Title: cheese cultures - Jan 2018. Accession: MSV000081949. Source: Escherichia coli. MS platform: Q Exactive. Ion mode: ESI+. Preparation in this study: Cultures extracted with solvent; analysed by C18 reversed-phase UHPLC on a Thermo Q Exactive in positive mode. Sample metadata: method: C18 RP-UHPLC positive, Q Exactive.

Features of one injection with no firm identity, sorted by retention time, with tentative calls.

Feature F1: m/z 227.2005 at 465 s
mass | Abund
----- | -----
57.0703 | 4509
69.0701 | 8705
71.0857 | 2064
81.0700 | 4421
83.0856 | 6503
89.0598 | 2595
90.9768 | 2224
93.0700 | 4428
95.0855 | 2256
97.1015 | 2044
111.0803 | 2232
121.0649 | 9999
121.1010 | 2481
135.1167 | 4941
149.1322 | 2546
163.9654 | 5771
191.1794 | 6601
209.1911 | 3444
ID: Ion formula C14H27O2+; adduct and structure open. Class: Fatty Acyls.
Assigned peaks: 191.1794: C14H23+ (loss of 2 H2O) | 149.1322: C11H17+ (loss of C3H10O2) | 121.1010: C9H13+ | 111.0803: C7H11O+ | 97.1015: C7H13+ | 95.0855: C7H11+ | 93.0700: C7H9+ | 83.0856: C6H11+ | 81.0700: C6H9+ | 71.0857: C5H11+ | 69.0701: C5H9+ | 57.0703: C4H9+

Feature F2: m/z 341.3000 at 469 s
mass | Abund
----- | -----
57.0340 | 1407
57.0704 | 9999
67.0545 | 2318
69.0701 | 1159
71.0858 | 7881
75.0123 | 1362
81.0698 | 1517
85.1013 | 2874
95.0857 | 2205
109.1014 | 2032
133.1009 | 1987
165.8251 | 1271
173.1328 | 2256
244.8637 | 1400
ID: Fragments with one fitting formula: 133.1009 C10H13+, 109.1014 C8H13+, 95.0857 C7H11+, 85.1013 C6H13+, 81.0698 C6H9+, 71.0858 C5H11+, 69.0701 C5H9+, 67.0545 C5H7+, 57.0704 C4H9+, 57.0340 C3H5O+. No formula scored well. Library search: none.

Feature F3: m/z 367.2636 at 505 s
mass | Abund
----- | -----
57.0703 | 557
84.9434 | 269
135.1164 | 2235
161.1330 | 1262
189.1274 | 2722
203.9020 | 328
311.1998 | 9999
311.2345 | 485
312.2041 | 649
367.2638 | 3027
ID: Best ion formula, uncertain: C25H35O2+.
Assigned peaks: 367.2638: C25H35O2+ (precursor) | 311.1998: C21H27O2+ (loss of C4H8) | 189.1274: C13H17O+ | 161.1330: C12H17+ | 135.1164: C10H15+ | 57.0703: C4H9+

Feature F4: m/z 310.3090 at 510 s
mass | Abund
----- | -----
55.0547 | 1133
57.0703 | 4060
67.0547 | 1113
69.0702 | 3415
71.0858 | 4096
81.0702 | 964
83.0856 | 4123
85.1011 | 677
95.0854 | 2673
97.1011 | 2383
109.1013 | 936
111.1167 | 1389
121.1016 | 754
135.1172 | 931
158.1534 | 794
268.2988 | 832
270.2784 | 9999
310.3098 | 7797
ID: C20H40NO+; most likely C20H39NO as [M+H]+. No structure assigned.
Assigned peaks: 310.3098: C20H40NO+ (precursor) | 270.2784: C17H36NO+ (loss of C3H4) | 268.2988: C18H38N+ (loss of C2H2O) | 158.1534: C9H20NO+ | 135.1172: C10H15+ | 121.1016: C9H13+ | 111.1167: C8H15+ | 109.1013: C8H13+ | 97.1011: C7H13+ | 95.0854: C7H11+ | 85.1011: C6H13+ | 83.0856: C6H11+ | 81.0702: C6H9+ | 71.0858: C5H11+ | 69.0702: C5H9+ | 67.0547: C5H7+ | 57.0703: C4H9+ | 55.0547: C4H7+

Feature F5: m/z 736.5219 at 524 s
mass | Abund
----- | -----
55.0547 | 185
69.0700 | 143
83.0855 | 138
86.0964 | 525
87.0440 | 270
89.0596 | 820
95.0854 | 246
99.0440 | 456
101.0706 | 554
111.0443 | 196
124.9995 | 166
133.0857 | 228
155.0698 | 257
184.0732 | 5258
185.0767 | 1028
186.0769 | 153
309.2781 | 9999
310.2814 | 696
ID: Fragments with one fitting formula: 101.0706 C4H9N2O+, 89.0596 C4H9O2+, 86.0964 C5H12N+. No formula scored well. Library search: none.

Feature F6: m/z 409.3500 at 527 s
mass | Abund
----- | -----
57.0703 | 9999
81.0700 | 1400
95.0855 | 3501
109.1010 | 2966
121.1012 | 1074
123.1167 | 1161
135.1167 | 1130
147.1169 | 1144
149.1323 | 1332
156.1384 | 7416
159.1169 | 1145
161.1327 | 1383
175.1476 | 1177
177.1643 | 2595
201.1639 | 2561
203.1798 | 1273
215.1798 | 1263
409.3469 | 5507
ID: Fragments with one fitting formula: 161.1327 C12H17+, 159.1169 C12H15+, 156.1384 C9H18NO+, 149.1323 C11H17+, 147.1169 C11H15+, 135.1167 C10H15+, 123.1167 C9H15+, 121.1012 C9H13+, 109.1010 C8H13+, 95.0855 C7H11+, 81.0700 C6H9+, 57.0703 C4H9+. No formula scored well. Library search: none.

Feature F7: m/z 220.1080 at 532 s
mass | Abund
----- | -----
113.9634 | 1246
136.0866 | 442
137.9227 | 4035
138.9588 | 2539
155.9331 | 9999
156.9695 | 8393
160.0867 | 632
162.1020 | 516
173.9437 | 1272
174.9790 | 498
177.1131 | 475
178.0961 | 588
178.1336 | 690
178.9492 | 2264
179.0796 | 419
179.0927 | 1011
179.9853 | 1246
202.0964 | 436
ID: Fragments with one fitting formula: 162.1020 C9H12N3+, 160.0867 C9H10N3+. No formula scored well. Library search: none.

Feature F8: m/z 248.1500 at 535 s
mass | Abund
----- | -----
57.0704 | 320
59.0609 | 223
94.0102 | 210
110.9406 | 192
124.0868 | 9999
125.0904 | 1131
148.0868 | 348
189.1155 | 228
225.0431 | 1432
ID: Best ion formula, uncertain: C12H18N5O+. Another ion of the same compound would help confirm this.
Assigned peaks: 124.0868: C6H10N3+

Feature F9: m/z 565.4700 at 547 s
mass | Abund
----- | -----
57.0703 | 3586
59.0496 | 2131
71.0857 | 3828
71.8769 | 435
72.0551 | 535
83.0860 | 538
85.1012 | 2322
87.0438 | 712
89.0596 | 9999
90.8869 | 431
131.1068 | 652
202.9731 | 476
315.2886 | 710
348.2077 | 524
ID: C31H65O8+; most likely C31H64O8 as [M+H]+. No structure assigned. Class: Organooxygen compounds.
Ranked candidates for C31H64O8 [M+H]+: CCCCCCCCCCCCCOCC(C)OCC(C)OCC(C)OCC(C)OCCOCCOCCO (0.22) | CCCCCCCCCCCCOCC(C)OCC(C)OCC(C)OCC(C)OCC(C)OCCOCCO (0.09) | CCCCCCCCCCCCCCOCC(C)OCC(C)OCC(C)OCCOCCOCCOCCO (0.04) | CCCCCCCCCCCCCCCOCC(C)OCC(C)OCCOCCOCCOCCOCCO (0.03) | not listed (0.62)
Assigned peaks: 315.2886: C19H39O3+ | 131.1068: C7H15O2+ | 87.0438: C4H7O2+ | 85.1012: C6H13+ | 83.0860: C6H11+ | 71.0857: C5H11+ | 59.0496: C3H7O+ | 57.0703: C4H9+

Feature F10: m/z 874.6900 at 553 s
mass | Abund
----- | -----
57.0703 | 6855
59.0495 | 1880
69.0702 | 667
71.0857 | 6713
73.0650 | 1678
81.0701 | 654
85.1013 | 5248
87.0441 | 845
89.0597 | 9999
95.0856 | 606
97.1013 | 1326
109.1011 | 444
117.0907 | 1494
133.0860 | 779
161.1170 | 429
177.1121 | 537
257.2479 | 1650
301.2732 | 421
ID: Fragments with one fitting formula: 133.0860 C6H13O3+, 97.1013 C7H13+, 95.0856 C7H11+, 89.0597 C4H9O2+, 87.0441 C4H7O2+, 85.1013 C6H13+, 81.0701 C6H9+, 73.0650 C4H9O+, 71.0857 C5H11+, 69.0702 C5H9+, 59.0495 C3H7O+, 57.0703 C4H9+. No formula scored well. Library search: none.

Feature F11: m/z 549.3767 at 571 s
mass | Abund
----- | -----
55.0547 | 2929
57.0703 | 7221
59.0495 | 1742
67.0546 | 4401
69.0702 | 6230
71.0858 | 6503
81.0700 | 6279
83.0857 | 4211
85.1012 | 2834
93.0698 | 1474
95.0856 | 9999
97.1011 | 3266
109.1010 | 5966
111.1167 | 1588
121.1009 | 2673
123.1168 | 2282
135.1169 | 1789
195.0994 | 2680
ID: Candidate ion formulas, none certain: C32H53O7+ (score 0.52, explains 96%). Top candidate: [M+H]+ of C32H52O7. Under C32H53O7+: assigned ions: 135.1169 C10H15+, 123.1168 C9H15+, 121.1009 C9H13+, 111.1167 C8H15+, 109.1010 C8H13+, 97.1011 C7H13+, 95.0856 C7H11+, 93.0698 C7H9+, 85.1012 C6H13+, 83.0857 C6H11+, 81.0700 C6H9+, 71.0858 C5H11+, 69.0702 C5H9+, 67.0546 C5H7+, 59.0495 C3H7O+, 57.0703 C4H9+, 55.0547 C4H7+. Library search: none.

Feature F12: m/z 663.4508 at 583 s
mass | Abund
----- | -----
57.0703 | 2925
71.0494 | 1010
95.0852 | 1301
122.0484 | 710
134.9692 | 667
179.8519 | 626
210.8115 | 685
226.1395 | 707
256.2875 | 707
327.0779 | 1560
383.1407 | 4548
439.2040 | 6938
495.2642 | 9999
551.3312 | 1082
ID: Likely Tris(2,4-di-tert-butylphenyl)phosphate, CC(C)(C)c1ccc(OP(=O)(Oc2ccc(C(C)(C)C)cc2C(C)(C)C)Oc2ccc(C(C)(C)C)cc2C(C)(C)C)c(C(C)(C)C)c1 or a close isomer (C42H63O4P, [M+H]+). Class: Organic phosphoric acids and derivatives.
Ranked candidates for C42H63O4P [M+H]+: Tris(2,4-di-tert-butylphenyl)phosphate, CC(C)(C)c1ccc(OP(=O)(Oc2ccc(C(C)(C)C)cc2C(C)(C)C)Oc2ccc(C(C)(C)C)cc2C(C)(C)C)c(C(C)(C)C)c1 (0.42) | tris(3,5-ditert-butylphenyl) phosphate, CC(C)(C)c1cc(OP(=O)(Oc2cc(C(C)(C)C)cc(C(C)(C)C)c2)Oc2cc(C(C)(C)C)cc(C(C)(C)C)c2)cc(C(C)(C)C)c1 (0.03) | not listed (0.55)
Assigned peaks: 495.2642: C30H40O4P+ | 439.2040: C26H32O4P+ | 383.1407: C22H24O4P+ | 327.0779: C18H16O4P+ | 95.0852: C7H11+ | 71.0494: C4H7O+ | 57.0703: C4H9+

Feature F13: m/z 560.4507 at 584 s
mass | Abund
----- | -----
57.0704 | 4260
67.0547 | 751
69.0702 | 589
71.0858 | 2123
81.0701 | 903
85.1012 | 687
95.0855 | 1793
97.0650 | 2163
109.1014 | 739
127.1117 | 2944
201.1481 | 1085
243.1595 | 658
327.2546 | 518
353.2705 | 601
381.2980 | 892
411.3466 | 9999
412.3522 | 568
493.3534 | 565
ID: Best ion formula, uncertain: C31H62NO7+.
Assigned peaks: 411.3466: C25H47O4+ | 243.1595: C13H23O4+ | 201.1481: C11H21O3+ | 127.1117: C8H15O+ | 109.1014: C8H13+ | 97.0650: C6H9O+ | 95.0855: C7H11+ | 85.1012: C6H13+ | 81.0701: C6H9+ | 71.0858: C5H11+ | 69.0702: C5H9+ | 67.0547: C5H7+ | 57.0704: C4H9+

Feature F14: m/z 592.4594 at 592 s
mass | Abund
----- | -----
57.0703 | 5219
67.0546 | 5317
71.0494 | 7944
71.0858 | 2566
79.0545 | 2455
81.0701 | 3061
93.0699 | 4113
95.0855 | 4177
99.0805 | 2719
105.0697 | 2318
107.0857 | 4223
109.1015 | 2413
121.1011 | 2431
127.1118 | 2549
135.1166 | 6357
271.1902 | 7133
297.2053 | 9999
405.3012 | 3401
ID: Fragments with one fitting formula: 135.1166 C10H15+, 127.1118 C8H15O+, 121.1011 C9H13+, 109.1015 C8H13+, 107.0857 C8H11+, 105.0697 C8H9+, 99.0805 C6H11O+, 95.0855 C7H11+, 93.0699 C7H9+, 81.0701 C6H9+, 79.0545 C6H7+, 71.0858 C5H11+, 71.0494 C4H7O+, 67.0546 C5H7+, 57.0703 C4H9+. Candidate ion formulas, none certain: C35H62NO6+ (score 0.33, explains 100%); C32H66NO6S+ (score 0.19, explains 97%). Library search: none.

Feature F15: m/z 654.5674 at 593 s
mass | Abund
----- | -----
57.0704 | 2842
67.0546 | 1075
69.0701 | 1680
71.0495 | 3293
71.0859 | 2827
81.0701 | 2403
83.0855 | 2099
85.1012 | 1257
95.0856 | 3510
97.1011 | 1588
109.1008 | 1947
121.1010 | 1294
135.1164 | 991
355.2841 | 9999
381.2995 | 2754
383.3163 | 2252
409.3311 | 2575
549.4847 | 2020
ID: Best ion formula, uncertain: C39H76NO6+.
Assigned peaks: 409.3311: C25H45O4+ | 383.3163: C23H43O4+ | 381.2995: C23H41O4+ | 355.2841: C21H39O4+ | 135.1164: C10H15+ | 121.1010: C9H13+ | 109.1008: C8H13+ | 97.1011: C7H13+ | 95.0856: C7H11+ | 85.1012: C6H13+ | 83.0855: C6H11+ | 81.0701: C6H9+ | 71.0859: C5H11+ | 71.0495: C4H7O+ | 69.0701: C5H9+ | 67.0546: C5H7+ | 57.0704: C4H9+

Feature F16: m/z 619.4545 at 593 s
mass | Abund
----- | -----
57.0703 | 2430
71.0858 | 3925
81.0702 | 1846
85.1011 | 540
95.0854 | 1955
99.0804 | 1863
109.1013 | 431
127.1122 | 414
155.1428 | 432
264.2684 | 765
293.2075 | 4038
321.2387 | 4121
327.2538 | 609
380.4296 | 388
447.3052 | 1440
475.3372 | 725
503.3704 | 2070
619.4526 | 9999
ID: Best ion formula, uncertain: C35H64NaO7+.
Assigned peaks: 619.4526: C35H64NaO7+ (precursor) | 503.3704: C29H52NaO5+ | 475.3372: C27H48NaO5+ | 327.2538: C19H35O4+ | 321.2387: C18H34NaO3+ | 293.2075: C16H30NaO3+ | 155.1428: C10H19O+ | 127.1122: C8H15O+ | 109.1013: C8H13+ | 99.0804: C6H11O+ | 95.0854: C7H11+ | 85.1011: C6H13+ | 81.0702: C6H9+ | 71.0858: C5H11+ | 57.0703: C4H9+

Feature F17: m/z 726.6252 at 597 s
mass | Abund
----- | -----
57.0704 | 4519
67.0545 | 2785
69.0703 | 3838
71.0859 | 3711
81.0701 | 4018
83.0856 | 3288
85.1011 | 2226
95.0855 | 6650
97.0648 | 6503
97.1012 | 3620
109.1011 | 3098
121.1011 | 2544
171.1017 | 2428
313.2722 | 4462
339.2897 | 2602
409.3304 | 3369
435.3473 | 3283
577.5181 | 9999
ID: Best ion formula, uncertain: C43H84NO7+.
Assigned peaks: 577.5181: C37H69O4+ | 409.3304: C25H45O4+ | 339.2897: C21H39O3+ | 313.2722: C19H37O3+ | 171.1017: C9H15O3+ | 121.1011: C9H13+ | 109.1011: C8H13+ | 97.1012: C7H13+ | 97.0648: C6H9O+ | 95.0855: C7H11+ | 85.1011: C6H13+ | 83.0856: C6H11+ | 81.0701: C6H9+ | 71.0859: C5H11+ | 69.0703: C5H9+ | 67.0545: C5H7+ | 57.0704: C4H9+

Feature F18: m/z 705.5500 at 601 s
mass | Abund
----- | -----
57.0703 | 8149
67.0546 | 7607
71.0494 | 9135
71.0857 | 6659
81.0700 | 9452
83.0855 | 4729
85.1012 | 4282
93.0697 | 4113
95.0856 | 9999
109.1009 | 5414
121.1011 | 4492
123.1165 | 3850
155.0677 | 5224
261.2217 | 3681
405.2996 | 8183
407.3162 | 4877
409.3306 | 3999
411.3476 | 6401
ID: Fragments with one fitting formula: 123.1165 C9H15+, 121.1011 C9H13+, 109.1009 C8H13+, 95.0856 C7H11+, 93.0697 C7H9+, 85.1012 C6H13+, 83.0855 C6H11+, 81.0700 C6H9+, 71.0857 C5H11+, 71.0494 C4H7O+, 67.0546 C5H7+, 57.0703 C4H9+. No formula scored well. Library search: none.

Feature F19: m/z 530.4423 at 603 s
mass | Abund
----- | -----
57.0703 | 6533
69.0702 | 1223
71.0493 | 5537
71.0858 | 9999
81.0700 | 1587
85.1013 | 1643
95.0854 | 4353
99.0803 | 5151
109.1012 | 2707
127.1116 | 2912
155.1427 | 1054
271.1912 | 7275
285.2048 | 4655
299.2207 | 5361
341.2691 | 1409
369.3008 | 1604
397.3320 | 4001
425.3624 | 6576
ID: Best ion formula, uncertain: C30H60NO6+.
Assigned peaks: 425.3624: C26H49O4+ | 397.3320: C24H45O4+ | 369.3008: C22H41O4+ | 341.2691: C20H37O4+ | 299.2207: C17H31O4+ | 285.2048: C16H29O4+ | 271.1912: C15H27O4+ | 155.1427: C10H19O+ | 127.1116: C8H15O+ | 109.1012: C8H13+ | 99.0803: C6H11O+ | 95.0854: C7H11+ | 85.1013: C6H13+ | 81.0700: C6H9+ | 71.0858: C5H11+ | 71.0493: C4H7O+ | 69.0702: C5H9+ | 57.0703: C4H9+

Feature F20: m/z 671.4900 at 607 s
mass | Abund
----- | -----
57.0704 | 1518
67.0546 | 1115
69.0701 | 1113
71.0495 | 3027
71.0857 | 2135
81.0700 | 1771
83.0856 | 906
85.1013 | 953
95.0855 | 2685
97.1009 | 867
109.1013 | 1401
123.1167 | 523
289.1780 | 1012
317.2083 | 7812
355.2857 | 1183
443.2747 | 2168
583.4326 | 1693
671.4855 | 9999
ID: Fragments with one fitting formula: 123.1167 C9H15+, 109.1013 C8H13+, 97.1009 C7H13+, 95.0855 C7H11+, 85.1013 C6H13+, 83.0856 C6H11+, 81.0700 C6H9+, 71.0857 C5H11+, 71.0495 C4H7O+, 69.0701 C5H9+, 67.0546 C5H7+, 57.0704 C4H9+. No formula scored well. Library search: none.

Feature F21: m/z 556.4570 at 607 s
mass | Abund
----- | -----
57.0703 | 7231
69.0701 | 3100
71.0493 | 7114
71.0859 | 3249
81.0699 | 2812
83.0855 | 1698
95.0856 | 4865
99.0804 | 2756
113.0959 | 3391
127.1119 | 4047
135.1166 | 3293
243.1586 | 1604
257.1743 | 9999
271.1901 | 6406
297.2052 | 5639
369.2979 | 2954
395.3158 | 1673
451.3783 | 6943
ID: Best ion formula, uncertain: C32H62NO6+.
Assigned peaks: 451.3783: C28H51O4+ | 395.3158: C24H43O4+ | 369.2979: C22H41O4+ | 297.2052: C17H29O4+ | 271.1901: C15H27O4+ | 257.1743: C14H25O4+ | 243.1586: C13H23O4+ | 135.1166: C10H15+ | 127.1119: C8H15O+ | 113.0959: C7H13O+ | 99.0804: C6H11O+ | 95.0856: C7H11+ | 83.0855: C6H11+ | 81.0699: C6H9+ | 71.0859: C5H11+ | 71.0493: C4H7O+ | 69.0701: C5H9+ | 57.0703: C4H9+

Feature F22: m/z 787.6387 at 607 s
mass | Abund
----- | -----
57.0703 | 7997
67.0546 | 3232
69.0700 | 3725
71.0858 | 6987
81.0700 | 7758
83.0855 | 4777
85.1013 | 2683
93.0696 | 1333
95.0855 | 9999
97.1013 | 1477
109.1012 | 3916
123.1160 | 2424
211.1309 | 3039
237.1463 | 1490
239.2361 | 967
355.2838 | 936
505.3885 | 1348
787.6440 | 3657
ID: C47H88NaO7+; most likely C47H88O7 as [M+Na]+. No structure assigned.
Assigned peaks: 787.6440: C47H88NaO7+ (precursor) | 355.2838: C21H39O4+ | 239.2361: C16H31O+ | 237.1463: C12H22NaO3+ | 211.1309: C10H20NaO3+ | 123.1160: C9H15+ | 109.1012: C8H13+ | 97.1013: C7H13+ | 95.0855: C7H11+ | 93.0696: C7H9+ | 85.1013: C6H13+ | 83.0855: C6H11+ | 81.0700: C6H9+ | 71.0858: C5H11+ | 69.0700: C5H9+ | 67.0546: C5H7+ | 57.0703: C4H9+

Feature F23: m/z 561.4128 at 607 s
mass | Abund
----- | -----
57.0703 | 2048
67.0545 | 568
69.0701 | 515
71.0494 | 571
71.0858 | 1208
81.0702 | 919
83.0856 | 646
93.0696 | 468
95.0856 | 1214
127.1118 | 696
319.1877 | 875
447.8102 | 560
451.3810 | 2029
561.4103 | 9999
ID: Best ion formula, uncertain: C32H58NaO6+.
Assigned peaks: 561.4103: C32H58NaO6+ (precursor) | 319.1877: C17H28NaO4+ | 127.1118: C8H15O+ | 95.0856: C7H11+ | 93.0696: C7H9+ | 83.0856: C6H11+ | 81.0702: C6H9+ | 71.0858: C5H11+ | 71.0494: C4H7O+ | 69.0701: C5H9+ | 67.0545: C5H7+ | 57.0703: C4H9+

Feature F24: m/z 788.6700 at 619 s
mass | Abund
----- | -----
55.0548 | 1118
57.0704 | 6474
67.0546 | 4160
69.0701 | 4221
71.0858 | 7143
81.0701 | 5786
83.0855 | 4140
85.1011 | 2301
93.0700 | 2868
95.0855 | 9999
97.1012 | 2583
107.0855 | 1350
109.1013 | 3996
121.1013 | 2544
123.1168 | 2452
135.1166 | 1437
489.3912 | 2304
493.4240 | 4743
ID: Best ion formula, uncertain: C47H91NNaO6+. Another ion of the same compound would help confirm this.
Assigned peaks: 489.3912: C29H54NaO4+ | 135.1166: C10H15+ | 123.1168: C9H15+ | 121.1013: C9H13+ | 109.1013: C8H13+ | 107.0855: C8H11+ | 97.1012: C7H13+ | 95.0855: C7H11+ | 93.0700: C7H9+ | 85.1011: C6H13+ | 83.0855: C6H11+ | 81.0701: C6H9+ | 71.0858: C5H11+ | 69.0701: C5H9+ | 67.0546: C5H7+ | 57.0704: C4H9+ | 55.0548: C4H7+

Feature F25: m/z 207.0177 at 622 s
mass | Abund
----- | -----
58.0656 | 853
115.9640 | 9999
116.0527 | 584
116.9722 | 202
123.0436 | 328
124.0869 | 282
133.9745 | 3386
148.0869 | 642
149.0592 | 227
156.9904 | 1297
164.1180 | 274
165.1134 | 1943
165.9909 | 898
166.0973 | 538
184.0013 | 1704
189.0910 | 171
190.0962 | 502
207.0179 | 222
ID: Fragments with one fitting formula: 58.0656 C3H8N+. No formula scored well. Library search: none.
